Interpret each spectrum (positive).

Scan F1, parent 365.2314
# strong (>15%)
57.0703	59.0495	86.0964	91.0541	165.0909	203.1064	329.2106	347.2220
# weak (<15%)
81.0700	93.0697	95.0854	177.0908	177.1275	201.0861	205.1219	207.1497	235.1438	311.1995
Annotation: Neutral losses: H2O to 347.2220, 2 H2O to 329.2106, 3 H2O to 311.1995. Low-mass fragments fit 95.0854 C7H11+, 93.0697 C7H9+, 91.0541 C7H7+, 86.0964 C5H12N+, 81.0700 C6H9+, 59.0495 C3H7O+, 57.0703 C4H9+. No formula scored well. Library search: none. Observed at 326 s.

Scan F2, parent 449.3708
# strong (>15%)
449.3710 [precursor]
# weak (<15%)
67.0545 [C5H7+]	69.0701 [C5H9+]	81.0699 [C6H9+]	84.0808 [C5H10N+]	86.0965 [C5H12N+]	93.0698 [C7H9+]	95.0854 [C7H11+]	107.0856 [C8H11+]	109.1012 [C8H13+]	121.1011 [C9H13+]	123.1164 [C9H15+]	135.1167 [C10H15+]	137.0597 [C8H9O2+]	149.1324 [C11H17+]	177.0906 [C11H13O2+]	191.1068 [C12H15O2+]	191.1795 [C14H23+]
Annotation: C25H50N2NaO3+; most likely C25H50N2O3 as [M+Na]+. No structure assigned. This ion alone may not settle the call. Confidence 0.87. Observed at 378 s.

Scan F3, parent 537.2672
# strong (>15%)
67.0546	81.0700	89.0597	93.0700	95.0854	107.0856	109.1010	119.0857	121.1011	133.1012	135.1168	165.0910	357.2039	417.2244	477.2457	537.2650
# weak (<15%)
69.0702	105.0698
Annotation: Neutral losses: C2H4O2 to 477.2457, C6H12O6 to 357.2039. Low-mass fragments fit 135.1168 C10H15+, 133.1012 C10H13+, 121.1011 C9H13+, 119.0857 C9H11+, 109.1010 C8H13+, 107.0856 C8H11+, 105.0698 C8H9+, 95.0854 C7H11+, 93.0700 C7H9+, 89.0597 C4H9O2+, 81.0700 C6H9+, 69.0702 C5H9+, 67.0546 C5H7+. No formula scored well. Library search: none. Observed at 359 s.

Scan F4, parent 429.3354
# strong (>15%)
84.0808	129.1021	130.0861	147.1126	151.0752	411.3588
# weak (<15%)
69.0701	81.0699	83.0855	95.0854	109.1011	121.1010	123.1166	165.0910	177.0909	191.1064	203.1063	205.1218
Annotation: Low-mass fragments fit 147.1126 C6H15N2O2+, 130.0861 C6H12NO2+, 129.1021 C6H13N2O+, 123.1166 C9H15+, 109.1011 C8H13+, 95.0854 C7H11+, 84.0808 C5H10N+, 83.0855 C6H11+, 81.0699 C6H9+, 69.0701 C5H9+. No formula scored well. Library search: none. Observed at 339 s.

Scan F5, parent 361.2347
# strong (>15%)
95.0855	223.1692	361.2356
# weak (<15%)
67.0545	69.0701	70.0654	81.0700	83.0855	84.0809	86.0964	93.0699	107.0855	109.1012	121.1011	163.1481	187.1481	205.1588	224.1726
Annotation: Low-mass fragments fit 163.1481 C12H19+, 121.1011 C9H13+, 109.1012 C8H13+, 107.0855 C8H11+, 95.0855 C7H11+, 93.0699 C7H9+, 86.0964 C5H12N+, 84.0809 C5H10N+, 83.0855 C6H11+, 81.0700 C6H9+, 70.0654 C4H8N+, 69.0701 C5H9+, 67.0545 C5H7+. No formula scored well. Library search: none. Observed at 348 s.

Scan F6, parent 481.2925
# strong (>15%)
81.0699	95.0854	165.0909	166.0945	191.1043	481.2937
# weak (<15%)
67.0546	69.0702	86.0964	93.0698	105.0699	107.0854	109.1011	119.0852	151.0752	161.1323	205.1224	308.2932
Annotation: Low-mass fragments fit 161.1323 C12H17+, 119.0852 C9H11+, 109.1011 C8H13+, 107.0854 C8H11+, 105.0699 C8H9+, 95.0854 C7H11+, 93.0698 C7H9+, 86.0964 C5H12N+, 81.0699 C6H9+, 69.0702 C5H9+, 67.0546 C5H7+. No formula scored well. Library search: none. Observed at 341 s.

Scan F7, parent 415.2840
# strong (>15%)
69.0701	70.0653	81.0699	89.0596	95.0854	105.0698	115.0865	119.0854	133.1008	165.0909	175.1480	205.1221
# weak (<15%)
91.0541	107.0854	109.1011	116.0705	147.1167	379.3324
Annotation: Low-mass fragments fit 147.1167 C11H15+, 133.1008 C10H13+, 119.0854 C9H11+, 116.0705 C5H10NO2+, 115.0865 C5H11N2O+, 109.1011 C8H13+, 107.0854 C8H11+, 105.0698 C8H9+, 95.0854 C7H11+, 91.0541 C7H7+, 89.0596 C4H9O2+, 81.0699 C6H9+, 70.0653 C4H8N+, 69.0701 C5H9+. No formula scored well. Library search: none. Observed at 339 s.

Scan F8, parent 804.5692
# strong (>15%)
59.0496 [C3H7O+]	131.0703 [C6H11O3+]
# weak (<15%)
89.0597 [C4H9O2+]	103.0753 [C5H11O2+]	117.0909 [C6H13O2+]	175.1331 [C9H19O3+]	447.3476
Annotation: Best ion formula, uncertain: C39H82NO15+. Confidence 0.69. Observed at 358 s.
Chance of each structure for C39H78O15 [M+NH4]+: CC(O)COC(C)COC(C)COC(C)COC(C)COC(C)COC(C)COC(C)COC(C)COC(C)COC(C)COC(C)COC(C)C(=O)O (in silico) 0.11; CC(O)COC(C)COC(C)COC(C)COC(C)COC(C)COC(C)COC(C)COC(C)COC(C)COC(C)COC(C)COCCC(=O)O 0.06; something else 0.83

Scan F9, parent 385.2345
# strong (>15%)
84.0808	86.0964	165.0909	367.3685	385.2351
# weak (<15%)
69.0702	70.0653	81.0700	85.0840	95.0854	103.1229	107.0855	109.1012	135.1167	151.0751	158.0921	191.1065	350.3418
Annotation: Low-mass fragments fit 158.0921 C6H12N3O2+, 135.1167 C10H15+, 109.1012 C8H13+, 107.0855 C8H11+, 103.1229 C5H15N2+, 95.0854 C7H11+, 86.0964 C5H12N+, 84.0808 C5H10N+, 81.0700 C6H9+, 70.0653 C4H8N+, 69.0702 C5H9+. No formula scored well. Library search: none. Observed at 359 s.

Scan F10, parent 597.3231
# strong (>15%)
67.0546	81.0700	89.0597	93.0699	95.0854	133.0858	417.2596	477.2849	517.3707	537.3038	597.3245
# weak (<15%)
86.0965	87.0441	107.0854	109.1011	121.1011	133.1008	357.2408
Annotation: Neutral losses: C2H4O2 to 537.3038, C6H12O6 to 417.2596. Low-mass fragments fit 133.1008 C10H13+, 133.0858 C6H13O3+, 121.1011 C9H13+, 109.1011 C8H13+, 107.0854 C8H11+, 95.0854 C7H11+, 93.0699 C7H9+, 89.0597 C4H9O2+, 87.0441 C4H7O2+, 86.0965 C5H12N+, 81.0700 C6H9+, 67.0546 C5H7+. No formula scored well. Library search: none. Observed at 354 s.

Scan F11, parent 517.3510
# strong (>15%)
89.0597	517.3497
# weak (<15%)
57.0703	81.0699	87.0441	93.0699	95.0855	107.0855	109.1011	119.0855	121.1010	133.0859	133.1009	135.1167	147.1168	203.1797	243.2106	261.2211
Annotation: Low-mass fragments fit 147.1168 C11H15+, 135.1167 C10H15+, 133.1009 C10H13+, 133.0859 C6H13O3+, 121.1010 C9H13+, 119.0855 C9H11+, 109.1011 C8H13+, 107.0855 C8H11+, 95.0855 C7H11+, 93.0699 C7H9+, 89.0597 C4H9O2+, 87.0441 C4H7O2+, 81.0699 C6H9+, 57.0703 C4H9+. No formula scored well. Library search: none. Observed at 377 s.

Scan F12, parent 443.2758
# strong (>15%)
165.0910 [C10H13O2+]	443.2758 [precursor]
# weak (<15%)
69.0702 [C5H9+]	81.0700 [C6H9+]	95.0855 [C7H11+]	109.1012 [C8H13+]	151.0753 [C9H11O2+]	191.1064 [C12H15O2+]	205.1223 [C13H17O2+]
Annotation: Best ion formula, uncertain: C25H40NaO5+. Confidence 0.59. Observed at 358 s.

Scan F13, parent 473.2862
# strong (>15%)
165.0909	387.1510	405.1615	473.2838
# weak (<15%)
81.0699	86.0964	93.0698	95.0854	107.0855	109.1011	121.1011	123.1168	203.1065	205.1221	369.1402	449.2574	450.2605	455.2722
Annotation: Low-mass fragments fit 123.1168 C9H15+, 121.1011 C9H13+, 109.1011 C8H13+, 107.0855 C8H11+, 95.0854 C7H11+, 93.0698 C7H9+, 86.0964 C5H12N+, 81.0699 C6H9+. No formula scored well. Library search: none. Observed at 337 s.

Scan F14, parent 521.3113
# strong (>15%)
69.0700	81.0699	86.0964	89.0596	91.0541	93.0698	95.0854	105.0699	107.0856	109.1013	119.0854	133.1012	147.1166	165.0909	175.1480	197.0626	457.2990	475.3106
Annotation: Low-mass fragments fit 147.1166 C11H15+, 133.1012 C10H13+, 119.0854 C9H11+, 109.1013 C8H13+, 107.0856 C8H11+, 105.0699 C8H9+, 95.0854 C7H11+, 93.0698 C7H9+, 91.0541 C7H7+, 89.0596 C4H9O2+, 86.0964 C5H12N+, 81.0699 C6H9+, 69.0700 C5H9+. No formula scored well. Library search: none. Observed at 342 s.

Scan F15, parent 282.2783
# strong (>15%)
55.0547 [C4H7+]	57.0703 [C4H9+]	69.0701 [C5H9+]	71.0858 [C5H11+]	81.0700 [C6H9+]	83.0856 [C6H11+ (loss of C12H25NO)]	84.0808 [C5H10N+ (loss of C13H26O)]	89.0597	95.0854 [C7H11+ (loss of C11H25NO)]	97.1011 [C7H13+ (loss of C11H23NO)]	109.1011 [C8H13+ (loss of C10H23NO)]	111.1168 [C8H15+ (loss of C10H21NO)]	121.1011 [C9H13+ (loss of C9H23NO)]	135.1166 [C10H15+ (loss of C8H21NO)]	149.1324 [C11H17+ (loss of C7H19NO)]	247.2417 [C18H31+ (loss of H2O + NH3)]	265.2523 [C18H33O+ (loss of NH3)]	282.2785 [precursor]
Annotation: Ion formula C18H36NO+; adduct and structure open. Likely class: Fatty Acyls. Confidence 1.00. Observed at 378 s.

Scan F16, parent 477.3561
# strong (>15%)
81.0699 [C6H9+]	95.0854 [C7H11+]	109.1011 [C8H13+]	165.0909 [C10H13O2+]	205.1222 [C13H17O2+]
# weak (<15%)
69.0701 [C5H9+]	93.0698 [C7H9+]	107.0854 [C8H11+]	119.0853 [C9H11+]	121.1010 [C9H13+]	123.1166 [C9H15+]	133.1010 [C10H13+]	135.1167 [C10H15+]	147.1166 [C11H15+]	151.0752 [C9H11O2+]	161.1324 [C12H17+]	166.0945	191.1065 [C12H15O2+]
Annotation: C29H49O5+; most likely C29H48O5 as [M+H]+. No structure assigned. Confidence 0.85. Observed at 324 s.

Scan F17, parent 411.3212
# strong (>15%)
93.0698 [C7H9+]	107.0854 [C8H11+]	149.1324 [C11H17+]	191.1064 [C12H15O2+]	237.1959 [C14H25N2O+ (loss of C9H18O3)]	351.1775	393.3107 [C23H41N2O3+ (loss of H2O)]	411.3214 [precursor]
# weak (<15%)
69.0702 [C5H9+]	81.0700 [C6H9+]	84.0808 [C5H10N+]	86.0964 [C5H12N+]	95.0855 [C7H11+]	121.1011 [C9H13+]	151.0752 [C9H11O2+]	195.1853 [C12H23N2+]	263.1752	291.1561
Annotation: Best ion formula, uncertain: C23H43N2O4+. Confidence 0.80. Observed at 332 s.

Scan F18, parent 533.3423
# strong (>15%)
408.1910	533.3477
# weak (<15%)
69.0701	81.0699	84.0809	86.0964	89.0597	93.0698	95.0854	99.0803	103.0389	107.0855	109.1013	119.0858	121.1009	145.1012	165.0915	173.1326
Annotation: Low-mass fragments fit 173.1326 C13H17+, 165.0915 C10H13O2+, 145.1012 C11H13+, 121.1009 C9H13+, 119.0858 C9H11+, 109.1013 C8H13+, 107.0855 C8H11+, 103.0389 C4H7O3+, 99.0803 C6H11O+, 95.0854 C7H11+, 93.0698 C7H9+, 89.0597 C4H9O2+, 86.0964 C5H12N+, 84.0809 C5H10N+, 81.0699 C6H9+, 69.0701 C5H9+. No formula scored well. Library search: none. Observed at 325 s.

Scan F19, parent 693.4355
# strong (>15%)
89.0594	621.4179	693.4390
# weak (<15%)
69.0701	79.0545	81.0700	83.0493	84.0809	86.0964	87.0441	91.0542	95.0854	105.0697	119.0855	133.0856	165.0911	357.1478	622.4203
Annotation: Low-mass fragments fit 119.0855 C9H11+, 105.0697 C8H9+, 95.0854 C7H11+, 91.0542 C7H7+, 89.0594 C4H9O2+, 87.0441 C4H7O2+, 86.0964 C5H12N+, 84.0809 C5H10N+, 83.0493 C5H7O+, 81.0700 C6H9+, 79.0545 C6H7+, 69.0701 C5H9+. No formula scored well. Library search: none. Observed at 327 s.

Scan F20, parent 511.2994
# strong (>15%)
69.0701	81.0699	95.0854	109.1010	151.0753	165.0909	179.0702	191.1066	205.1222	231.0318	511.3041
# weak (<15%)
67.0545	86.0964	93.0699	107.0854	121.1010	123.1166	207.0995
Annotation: Low-mass fragments fit 123.1166 C9H15+, 121.1010 C9H13+, 109.1010 C8H13+, 107.0854 C8H11+, 95.0854 C7H11+, 93.0699 C7H9+, 86.0964 C5H12N+, 81.0699 C6H9+, 69.0701 C5H9+, 67.0545 C5H7+. Candidate ion formulas, none certain: C26H43N2O8+ (score 0.29, explains 96%). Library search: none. Observed at 322 s.

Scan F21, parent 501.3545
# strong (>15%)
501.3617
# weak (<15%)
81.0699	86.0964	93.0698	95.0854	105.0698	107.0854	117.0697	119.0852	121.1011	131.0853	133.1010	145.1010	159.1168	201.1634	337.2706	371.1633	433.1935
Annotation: Low-mass fragments fit 159.1168 C12H15+, 145.1010 C11H13+, 133.1010 C10H13+, 131.0853 C10H11+, 121.1011 C9H13+, 119.0852 C9H11+, 117.0697 C9H9+, 107.0854 C8H11+, 105.0698 C8H9+, 95.0854 C7H11+, 93.0698 C7H9+, 86.0964 C5H12N+, 81.0699 C6H9+. No formula scored well. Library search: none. Observed at 347 s.

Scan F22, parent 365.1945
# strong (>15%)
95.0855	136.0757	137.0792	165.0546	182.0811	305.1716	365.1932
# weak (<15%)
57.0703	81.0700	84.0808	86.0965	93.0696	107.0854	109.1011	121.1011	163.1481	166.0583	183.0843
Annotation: C18H30NaO6+; most likely C18H30O6 as [M+Na]+. No structure assigned. Observed at 355 s.

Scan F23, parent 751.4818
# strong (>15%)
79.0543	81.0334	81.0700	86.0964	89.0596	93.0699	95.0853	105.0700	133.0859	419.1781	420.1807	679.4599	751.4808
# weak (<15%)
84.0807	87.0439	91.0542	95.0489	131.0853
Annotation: Low-mass fragments fit 133.0859 C6H13O3+, 131.0853 C10H11+, 105.0700 C8H9+, 95.0853 C7H11+, 93.0699 C7H9+, 91.0542 C7H7+, 89.0596 C4H9O2+, 87.0439 C4H7O2+, 86.0964 C5H12N+, 84.0807 C5H10N+, 81.0700 C6H9+, 81.0334 C5H5O+, 79.0543 C6H7+. No formula scored well. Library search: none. Observed at 343 s.

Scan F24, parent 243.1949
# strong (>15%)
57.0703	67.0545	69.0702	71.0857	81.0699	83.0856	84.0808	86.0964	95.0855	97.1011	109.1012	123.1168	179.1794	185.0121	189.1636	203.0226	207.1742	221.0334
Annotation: Neutral losses: 2 H2O to 207.1742, 3 H2O to 189.1636, CH2O2 + H2O to 179.1794. Low-mass fragments fit 123.1168 C9H15+, 109.1012 C8H13+, 97.1011 C7H13+, 95.0855 C7H11+, 83.0856 C6H11+, 81.0699 C6H9+, 71.0857 C5H11+, 69.0702 C5H9+, 67.0545 C5H7+, 57.0703 C4H9+. No formula scored well. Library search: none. Observed at 352 s.

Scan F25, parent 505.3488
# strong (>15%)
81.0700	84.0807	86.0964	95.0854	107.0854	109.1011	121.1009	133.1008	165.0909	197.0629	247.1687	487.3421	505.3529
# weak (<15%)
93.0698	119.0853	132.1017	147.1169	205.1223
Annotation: Low-mass fragments fit 147.1169 C11H15+, 133.1008 C10H13+, 132.1017 C6H14NO2+, 121.1009 C9H13+, 119.0853 C9H11+, 109.1011 C8H13+, 107.0854 C8H11+, 95.0854 C7H11+, 93.0698 C7H9+, 86.0964 C5H12N+, 84.0807 C5H10N+, 81.0700 C6H9+. Candidate ion formulas, none certain: C25H49N2O8+ (score 0.25, explains 90%). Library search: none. Observed at 330 s.

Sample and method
Organism or sample type: Homo sapiens
Instrument: Q Exactive
Study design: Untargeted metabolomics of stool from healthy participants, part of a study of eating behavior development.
Clinical group: healthy
Method: C18 RP-UHPLC, Q Exactive, positive mode
Extract: ethanol-water (9:1)
Material: stool
Project: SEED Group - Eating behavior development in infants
